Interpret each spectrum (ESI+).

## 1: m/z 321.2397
79.054  3 = C6H7+; 81.070  14 = C6H9+; 83.086  4 = C6H11+; 85.101  7 = C6H13+; 91.055  3 = C7H7+; 93.070  5 = C7H9+; 95.086  18 = C7H11+; 97.101  4 = C7H13+; 98.984  3; 105.070  2 = C8H9+; 107.085  4 = C8H11+; 109.101  8 = C8H13+; 111.117  2 = C8H15+; 119.086  3 = C9H11+; 121.101  5; 123.117  4; 133.101  5 = C10H13+ loss of C8H21NaO3; 135.080  2 = C9H11O+ loss of C9H23NaO2; 135.117  3; 137.132  3 = C10H17+ loss of C8H17NaO3; 147.119  4; 149.096  3 = C10H13O+ loss of C8H21NaO2; 149.135  2; 151.112  2 = C10H15O+ loss of C8H19NaO2; 155.143  8 = C10H19O+ loss of C8H15NaO2; 161.135  2; 163.150  2; 193.159  2 = C13H21O+ loss of C5H13NaO2; 207.178  2; 235.242  2 = C17H31+ loss of CH3NaO3; 245.226  4 = C18H29+ loss of H5NaO3; 263.236  3; 281.247  4; 303.236  2; 305.247  8; 321.240  100 = C18H34NaO3+ precursor
Interpretation: Tentative composition C18H34NaO3+. A better scan would help confirm this. Confidence 0.87. RT 6.9 min.

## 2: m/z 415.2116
85.029  32 = C4H5O2+; 102.055  5; 119.086  100 = C9H11+; 120.089  11; 129.091  4 = C7H13O2+; 135.080  6 = C9H11O+; 170.118  4; 188.128  83; 189.132  3; 206.139  9; 297.278  4
Interpretation: Tentative composition C24H31O6+. Confidence 0.89. RT 6.9 min.

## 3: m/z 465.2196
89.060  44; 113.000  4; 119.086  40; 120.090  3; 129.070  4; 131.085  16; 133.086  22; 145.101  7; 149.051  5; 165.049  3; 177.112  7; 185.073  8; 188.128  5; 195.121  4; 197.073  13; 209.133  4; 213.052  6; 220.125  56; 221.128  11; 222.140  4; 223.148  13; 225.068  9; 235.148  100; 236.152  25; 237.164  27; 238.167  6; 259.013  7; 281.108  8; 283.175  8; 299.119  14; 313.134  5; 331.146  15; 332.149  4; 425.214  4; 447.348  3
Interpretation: Fragments with one fitting formula: 145.101 C11H13+, 131.085 C10H11+, 119.086 C9H11+, 89.060 C4H9O2+. Possible markers: 89.060 (polyethylene glycol unit). RT 6.9 min.

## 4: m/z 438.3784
85.028  24 = C4H5O2+; 89.060  100; 90.063  5; 95.085  3; 133.086  76; 134.089  6; 151.096  7 = C6H15O4+; 177.112  12; 188.128  5 = C9H18NO3+; 195.123  5 = C8H19O5+; 210.110  7; 239.149  84 = C10H23O6+ loss of C13H29N; 240.152  10; 379.285  5
Interpretation: C23H52NO6+; most likely C23H48O6 as [M+NH4]+. No structure assigned. Likely class: Organooxygen compounds. Confidence 0.89. RT 6.9 min.
Ranked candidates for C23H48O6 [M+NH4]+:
  13% 2-[2-[2-[2-(2-tridecoxyethoxy)ethoxy]ethoxy]ethoxy]ethanol, CCCCCCCCCCCCCOCCOCCOCCOCCOCCO
  8% CCCCCCCCCCCC(C)OCCOCCOCCOCCOCCO (in silico)
  3% CCCCCCCC(CCCCC)OCCOCCOCCOCCOCCO
  76% none of these

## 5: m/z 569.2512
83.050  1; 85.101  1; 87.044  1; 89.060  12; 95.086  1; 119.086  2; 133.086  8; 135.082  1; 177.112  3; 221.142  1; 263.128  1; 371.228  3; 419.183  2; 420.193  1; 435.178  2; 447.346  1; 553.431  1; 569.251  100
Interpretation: Fragments with one fitting formula: 119.086 C9H11+, 89.060 C4H9O2+, 87.044 C4H7O2+, 85.101 C6H13+, 83.050 C5H7O+. Possible markers: 89.060 (polyethylene glycol unit). RT 6.9 min.

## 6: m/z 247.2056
81.070  6 = C6H9+ loss of C11H18O; 83.086  2 = C6H11+ loss of C11H16O; 93.070  4 = C7H9+ loss of C10H18O; 95.086  8 = C7H11+ loss of C10H16O; 105.070  4 = C8H9+ loss of C9H18O; 107.085  7 = C8H11+ loss of C9H16O; 109.101  8 = C8H13+ loss of C9H14O; 119.085  7 = C9H11+ loss of C8H16O; 121.101  12; 123.080  15 = C8H11O+ loss of C9H16; 123.117  5; 124.087  37; 125.092  2; 133.101  8 = C10H13+ loss of C7H14O; 135.080  6 = C9H11O+ loss of C8H16; 135.117  5; 137.096  4 = C9H13O+ loss of C8H14; 137.133  2 = C10H17+ loss of C7H10O; 145.101  5 = C11H13+ loss of C6H14O; 147.117  8 = C11H15+ loss of C6H12O; 149.133  7 = C11H17+ loss of C6H10O; 151.112  2 = C10H15O+ loss of C7H12; 159.117  8 = C12H15+ loss of C5H12O; 161.132  11 = C12H17+ loss of C5H10O; 163.112  14 = C11H15O+ loss of C6H12; 173.132  10 = C13H17+ loss of C4H10O; 175.148  5 = C13H19+ loss of C4H8O; 177.127  5 = C12H17O+ loss of C5H10; 177.164  6 = C13H21+ loss of C4H6O; 187.148  5 = C14H19+ loss of C3H8O; 189.164  10 = C14H21+ loss of C3H6O; 191.143  5 = C13H19O+ loss of C4H8; 203.180  3 = C15H23+ loss of C2H4O; 229.195  30 = C17H25+ loss of H2O; 230.198  8; 247.205  100 = C17H27O+ precursor
Interpretation: Ion formula C17H27O+; adduct and structure open. Confidence 1.00. RT 7.0 min.
Ranked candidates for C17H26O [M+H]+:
  9% Acetylcedrene, CC(=O)C1=C(C)C2CC3(C1)C(C)CCC3C2(C)C
  4% C=C1CCC23CC1C(C)(C)C2C(C(C)=O)CC3C
  87% none of these

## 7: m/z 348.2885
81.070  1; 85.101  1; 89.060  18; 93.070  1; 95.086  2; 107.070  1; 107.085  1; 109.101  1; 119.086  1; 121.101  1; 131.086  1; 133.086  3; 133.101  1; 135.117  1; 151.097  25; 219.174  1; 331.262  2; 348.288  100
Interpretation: Fragments with one fitting formula: 109.101 C8H13+, 107.085 C8H11+, 107.070 C4H11O3+, 95.086 C7H11+, 89.060 C4H9O2+, 81.070 C6H9+. Possible markers: 89.060 (polyethylene glycol unit). RT 7.0 min.

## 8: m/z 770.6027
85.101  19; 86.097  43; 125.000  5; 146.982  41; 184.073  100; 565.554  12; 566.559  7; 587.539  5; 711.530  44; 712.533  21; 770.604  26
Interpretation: Neutral losses: C3H9N to 711.530. Fragments with one fitting formula: 86.097 C5H12N+, 85.101 C6H13+. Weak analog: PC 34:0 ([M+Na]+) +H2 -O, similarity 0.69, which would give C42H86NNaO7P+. RT 7.0 min.

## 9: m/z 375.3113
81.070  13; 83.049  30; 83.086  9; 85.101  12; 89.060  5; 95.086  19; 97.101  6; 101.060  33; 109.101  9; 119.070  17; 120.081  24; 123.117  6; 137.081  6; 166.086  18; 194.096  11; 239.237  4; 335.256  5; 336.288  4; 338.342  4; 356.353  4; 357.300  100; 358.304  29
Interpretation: Neutral losses: H2O to 357.300. Ranked ion formulas (unconfirmed): C21H43O5+ (69% of fragment height). Top candidate: [M+H]+ of C21H42O5. Assuming C21H43O5+: fragments: 357.300 C21H41O4+, 239.237 C16H31O+, 137.081 C5H13O4+, 119.070 C5H11O3+, 109.101 C8H13+, 101.060 C5H9O2+, 97.101 C7H13+, 95.086 C7H11+, 85.101 C6H13+, 83.086 C6H11+, 83.049 C5H7O+, 81.070 C6H9+. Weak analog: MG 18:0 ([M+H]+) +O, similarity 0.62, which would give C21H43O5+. RT 7.0 min.

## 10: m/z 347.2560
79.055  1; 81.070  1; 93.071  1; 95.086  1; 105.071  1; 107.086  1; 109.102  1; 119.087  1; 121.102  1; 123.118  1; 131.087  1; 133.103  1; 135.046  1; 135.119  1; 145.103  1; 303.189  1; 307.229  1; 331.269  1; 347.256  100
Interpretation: Ion formula C22H35O3+; adduct and structure open. A better scan would help confirm this. RT 7.0 min.

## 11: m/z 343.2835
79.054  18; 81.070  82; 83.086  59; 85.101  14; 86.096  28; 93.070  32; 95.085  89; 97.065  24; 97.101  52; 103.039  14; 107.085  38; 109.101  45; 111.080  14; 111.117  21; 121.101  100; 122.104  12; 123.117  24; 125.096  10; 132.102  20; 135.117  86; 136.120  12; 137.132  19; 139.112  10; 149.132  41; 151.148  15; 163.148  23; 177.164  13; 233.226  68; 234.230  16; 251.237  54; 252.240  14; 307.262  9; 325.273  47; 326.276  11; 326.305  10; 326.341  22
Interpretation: Neutral losses: H2O to 325.273. Fragments with one fitting formula: 151.148 C11H19+, 137.132 C10H17+, 111.117 C8H15+, 109.101 C8H13+, 107.085 C8H11+, 103.039 C4H7O3+, 97.101 C7H13+, 95.085 C7H11+, 93.070 C7H9+, 86.096 C5H12N+, 85.101 C6H13+, 83.086 C6H11+, 81.070 C6H9+, 79.054 C6H7+. Possible markers: 86.096 (leucine or isoleucine immonium). RT 7.0 min.

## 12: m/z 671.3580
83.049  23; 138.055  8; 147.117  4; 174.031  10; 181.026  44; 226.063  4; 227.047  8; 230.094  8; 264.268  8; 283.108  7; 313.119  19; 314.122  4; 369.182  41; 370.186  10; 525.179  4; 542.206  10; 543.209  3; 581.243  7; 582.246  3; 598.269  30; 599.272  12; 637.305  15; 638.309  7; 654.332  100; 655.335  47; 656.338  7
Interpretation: Neutral losses: NH3 to 654.332. Ranked ion formulas (unconfirmed): C27H56N2NaO15+ (88% of fragment height). RT 7.0 min.

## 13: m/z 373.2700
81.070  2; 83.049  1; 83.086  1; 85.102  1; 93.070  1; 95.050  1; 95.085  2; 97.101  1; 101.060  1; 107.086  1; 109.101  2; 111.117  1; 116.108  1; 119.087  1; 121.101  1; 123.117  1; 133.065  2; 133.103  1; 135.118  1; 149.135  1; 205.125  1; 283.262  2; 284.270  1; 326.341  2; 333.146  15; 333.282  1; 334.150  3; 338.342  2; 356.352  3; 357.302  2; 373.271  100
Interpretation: Ion formula C22H38NaO3+; adduct and structure open. Another ion of the same compound would help confirm this. RT 7.1 min.

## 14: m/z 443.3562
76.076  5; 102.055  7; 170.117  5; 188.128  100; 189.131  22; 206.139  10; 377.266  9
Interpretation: Tentative composition C25H48NO5+. What was isolated is the M+1 isotope of that ion. Confidence 0.54. RT 7.1 min.

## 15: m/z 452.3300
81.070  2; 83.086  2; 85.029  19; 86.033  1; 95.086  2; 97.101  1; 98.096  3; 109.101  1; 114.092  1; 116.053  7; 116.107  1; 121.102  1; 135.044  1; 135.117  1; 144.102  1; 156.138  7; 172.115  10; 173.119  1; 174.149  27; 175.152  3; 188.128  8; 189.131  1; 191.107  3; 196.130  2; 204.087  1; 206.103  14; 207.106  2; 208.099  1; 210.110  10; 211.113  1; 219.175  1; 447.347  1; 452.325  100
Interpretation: Fragments with one fitting formula: 98.096 C6H12N+, 95.086 C7H11+, 85.029 C4H5O2+, 83.086 C6H11+, 81.070 C6H9+. RT 7.1 min.

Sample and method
The study covers: Homo sapiens, Propionibacterium acnes
Instrument: Q Exactive
Preparation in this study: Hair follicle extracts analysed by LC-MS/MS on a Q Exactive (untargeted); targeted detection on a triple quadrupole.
Project: hair follicles propimycin detection
